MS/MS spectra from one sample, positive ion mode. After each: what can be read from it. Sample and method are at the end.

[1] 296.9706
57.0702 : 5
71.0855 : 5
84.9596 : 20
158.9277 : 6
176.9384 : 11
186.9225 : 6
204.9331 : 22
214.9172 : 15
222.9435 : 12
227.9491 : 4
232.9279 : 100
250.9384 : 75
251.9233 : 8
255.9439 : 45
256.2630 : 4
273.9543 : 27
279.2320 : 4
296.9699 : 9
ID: Reads as inorganic or metal-containing ion. Confidence 0.80. RT = 12.2 min

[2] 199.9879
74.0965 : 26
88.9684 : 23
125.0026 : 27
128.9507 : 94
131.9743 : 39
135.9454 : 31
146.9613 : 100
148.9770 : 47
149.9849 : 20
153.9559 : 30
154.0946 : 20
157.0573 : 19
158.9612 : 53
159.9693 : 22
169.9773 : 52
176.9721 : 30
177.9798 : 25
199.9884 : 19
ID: Reads as inorganic or metal-containing ion. Confidence 0.80. RT = 12.2 min

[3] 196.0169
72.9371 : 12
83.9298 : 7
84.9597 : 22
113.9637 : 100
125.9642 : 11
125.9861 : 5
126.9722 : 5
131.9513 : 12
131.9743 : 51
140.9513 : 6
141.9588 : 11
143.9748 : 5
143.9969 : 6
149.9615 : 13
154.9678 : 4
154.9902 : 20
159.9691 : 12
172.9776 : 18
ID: Reads as inorganic or metal-containing ion. Confidence 0.80. RT = 12.2 min

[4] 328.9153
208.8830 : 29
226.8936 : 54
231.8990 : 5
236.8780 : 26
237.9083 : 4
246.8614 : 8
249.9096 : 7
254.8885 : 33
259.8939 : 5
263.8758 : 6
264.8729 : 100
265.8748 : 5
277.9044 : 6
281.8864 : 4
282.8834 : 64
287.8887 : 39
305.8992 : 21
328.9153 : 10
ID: Reads as inorganic or metal-containing ion. Confidence 0.80. RT = 12.3 min

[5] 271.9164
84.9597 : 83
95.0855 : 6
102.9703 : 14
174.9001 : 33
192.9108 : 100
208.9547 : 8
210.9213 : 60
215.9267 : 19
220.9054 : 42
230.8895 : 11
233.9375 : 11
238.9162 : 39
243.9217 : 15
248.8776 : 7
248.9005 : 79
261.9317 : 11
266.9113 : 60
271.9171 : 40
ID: Reads as inorganic or metal-containing ion. Confidence 0.80. RT = 12.2 min

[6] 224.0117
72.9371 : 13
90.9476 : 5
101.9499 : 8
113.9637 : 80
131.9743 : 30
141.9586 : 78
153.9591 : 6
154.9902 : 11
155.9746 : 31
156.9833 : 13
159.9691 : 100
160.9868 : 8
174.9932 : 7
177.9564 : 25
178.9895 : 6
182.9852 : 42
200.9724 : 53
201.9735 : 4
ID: Reads as inorganic or metal-containing ion. Confidence 0.80. RT = 12.2 min

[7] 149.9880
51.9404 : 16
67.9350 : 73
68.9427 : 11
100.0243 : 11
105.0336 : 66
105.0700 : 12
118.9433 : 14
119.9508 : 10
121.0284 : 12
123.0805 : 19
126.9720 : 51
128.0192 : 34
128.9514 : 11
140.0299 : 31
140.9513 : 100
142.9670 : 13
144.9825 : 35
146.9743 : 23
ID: Reads as inorganic or metal-containing ion. This scan alone may not settle the call. Confidence 0.78. RT = 12.3 min

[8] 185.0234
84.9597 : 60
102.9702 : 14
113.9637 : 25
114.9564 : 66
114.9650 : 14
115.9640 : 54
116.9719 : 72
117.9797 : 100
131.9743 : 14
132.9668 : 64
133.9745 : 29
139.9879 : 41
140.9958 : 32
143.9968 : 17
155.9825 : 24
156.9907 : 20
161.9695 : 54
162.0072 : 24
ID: Reads as inorganic or metal-containing ion. Confidence 0.80. RT = 12.2 min

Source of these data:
MS platform: Q Exactive
Study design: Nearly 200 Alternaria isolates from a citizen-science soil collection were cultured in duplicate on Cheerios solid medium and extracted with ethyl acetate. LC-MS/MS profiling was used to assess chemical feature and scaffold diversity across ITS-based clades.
Material: altertoxin II
Run type: standard
Extract: ethyl acetate
Method: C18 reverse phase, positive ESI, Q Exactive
Data set: Chemical and Genetic Fungal Diversity
